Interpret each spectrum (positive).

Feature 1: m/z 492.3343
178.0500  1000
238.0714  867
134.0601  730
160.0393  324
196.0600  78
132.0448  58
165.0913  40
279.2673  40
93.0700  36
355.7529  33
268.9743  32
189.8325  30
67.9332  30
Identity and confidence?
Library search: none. Ranked ion formulas (unconfirmed): C25H50NO6S+ (score 0.29, explains 86%). It comes off at 6.9 min.

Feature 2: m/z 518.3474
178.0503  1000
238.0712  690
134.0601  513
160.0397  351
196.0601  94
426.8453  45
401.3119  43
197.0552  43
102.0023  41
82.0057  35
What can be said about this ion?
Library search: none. Ranked ion formulas (unconfirmed): C30H48NO6+ (score 0.89, explains 77%). Under C30H48NO6+: assigned ions: 238.0712 C11H12NO5+, 196.0601 C9H10NO4+, 178.0503 C9H8NO3+, 160.0397 C9H6NO2+, 134.0601 C8H8NO+. It comes off at 7.0 min.

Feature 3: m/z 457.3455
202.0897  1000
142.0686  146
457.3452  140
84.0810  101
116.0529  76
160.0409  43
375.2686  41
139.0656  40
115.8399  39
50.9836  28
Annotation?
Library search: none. Ranked ion formulas (unconfirmed): C25H49N2O3S+ (score 0.58, explains 74%). The first would be C25H48N2O3S as [M+H]+. Under C25H49N2O3S+: main product ions: 375.2686 C19H39N2O3S+, 202.0897 C9H16NO2S+, 142.0686 C7H12NS+, 116.0529 C5H10NS+, 84.0810 C5H10N+. It comes off at 7.0 min.

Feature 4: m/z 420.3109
420.3119  1000 = C25H42NO4+ (precursor)
136.0395  666 = C7H6NO2+
154.0500  121 = C7H8NO3+
57.0704  84 = C4H9+
71.0860  83 = C5H11+
402.3020  66
85.1014  64 = C6H13+
81.0701  63 = C6H9+
97.1013  52 = C7H13+
95.0855  51 = C7H11+
108.0447  48 = C6H6NO+
83.0858  47 = C6H11+
110.0602  43 = C6H8NO+
109.1013  42 = C8H13+
138.0552  30 = C7H8NO2+
376.3214  26
69.0703  24
111.1168  23
153.0425  21
164.0345  19
156.0043  18
208.0122  16
220.0954  16
67.0548  15
What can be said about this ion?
[M+H]+ of C25H41NO4; probably 2-hydroxy-5-(octadecanoylamino)benzoic acid, CCCCCCCCCCCCCCCCCC(=O)Nc1ccc(O)c(C(=O)O)c1 or a near isomer. Confidence 0.74. It comes off at 7.1 min.
Candidates for C25H41NO4 [M+H]+, with the chance of each: 2-hydroxy-5-(octadecanoylamino)benzoic acid, CCCCCCCCCCCCCCCCCC(=O)Nc1ccc(O)c(C(=O)O)c1 0.74; none of these 0.26

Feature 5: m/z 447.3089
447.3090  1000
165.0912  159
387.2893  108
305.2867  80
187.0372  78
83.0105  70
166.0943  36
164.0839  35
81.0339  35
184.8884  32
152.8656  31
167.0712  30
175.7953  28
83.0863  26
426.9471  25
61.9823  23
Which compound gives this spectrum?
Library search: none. No formula scored well. Fragments with one fitting formula: 165.0912 C10H13O2+, 81.0339 C5H5O+. It comes off at 7.2 min.

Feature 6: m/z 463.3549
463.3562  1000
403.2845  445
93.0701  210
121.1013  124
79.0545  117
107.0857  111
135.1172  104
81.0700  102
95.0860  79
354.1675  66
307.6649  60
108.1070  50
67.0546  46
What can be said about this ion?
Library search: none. No formula scored well. Fragments with one fitting formula: 135.1172 C10H15+, 121.1013 C9H13+, 107.0857 C8H11+, 95.0860 C7H11+, 93.0701 C7H9+, 81.0700 C6H9+, 79.0545 C6H7+, 67.0546 C5H7+. It comes off at 7.2 min.

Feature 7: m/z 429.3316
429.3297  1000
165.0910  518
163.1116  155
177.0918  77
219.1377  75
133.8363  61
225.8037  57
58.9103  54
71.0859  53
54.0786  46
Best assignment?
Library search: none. Ranked ion formulas (unconfirmed): C23H45N2O5+ (score 0.35, explains 57%). Fragments with one fitting formula: 163.1116 C11H15O+, 71.0859 C5H11+. It comes off at 7.8 min.

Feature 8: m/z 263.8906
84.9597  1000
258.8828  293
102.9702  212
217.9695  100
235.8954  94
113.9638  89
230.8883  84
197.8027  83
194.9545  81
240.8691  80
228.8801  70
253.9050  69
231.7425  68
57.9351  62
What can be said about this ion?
Likely inorganic or metal-containing ion. Confidence 0.80. It comes off at 10.3 min.

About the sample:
Sample origin: Homo sapiens
Instrument: Q Exactive
Run details: treatment: Rox diet; material: feces; time: 14 days after diet start; clinical group: rheumatoid arthritis
Dataset: Pilot Data - Human Rheumatoid arthritis
Keywords: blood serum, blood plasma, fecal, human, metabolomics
